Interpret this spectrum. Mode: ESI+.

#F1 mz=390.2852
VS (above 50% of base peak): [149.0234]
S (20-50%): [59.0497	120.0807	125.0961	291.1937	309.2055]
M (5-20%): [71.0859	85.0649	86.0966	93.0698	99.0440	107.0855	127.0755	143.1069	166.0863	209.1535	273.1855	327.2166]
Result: Ion formula probably C20H40NO6+. This scan alone may not settle the call. (p = 0.79). Observed at 2.5 min.
Peak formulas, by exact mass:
  m/z 59.0497 C3H7O+
  m/z 71.0859 C5H11+
  m/z 85.0649 C5H9O+
  m/z 93.0698 C7H9+
  m/z 99.0440 C5H7O2+
  m/z 107.0855 C8H11+
  m/z 125.0961 C8H13O+
  m/z 127.0755 C7H11O2+
  m/z 143.1069 C8H15O2+
  m/z 149.0234 C8H5O3+
  m/z 166.0863 C9H12NO2+
  m/z 209.1535 C13H21O2+
  m/z 273.1855 C18H25O2+
  m/z 309.2055 C18H29O4+
  m/z 327.2166 C18H31O5+

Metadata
Source given for the study: environmental samples
Acquired on: Q Exactive
Preparation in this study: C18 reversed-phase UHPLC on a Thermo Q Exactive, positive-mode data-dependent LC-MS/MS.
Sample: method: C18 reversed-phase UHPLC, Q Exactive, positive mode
Data set: EMP 500 Metabolomics
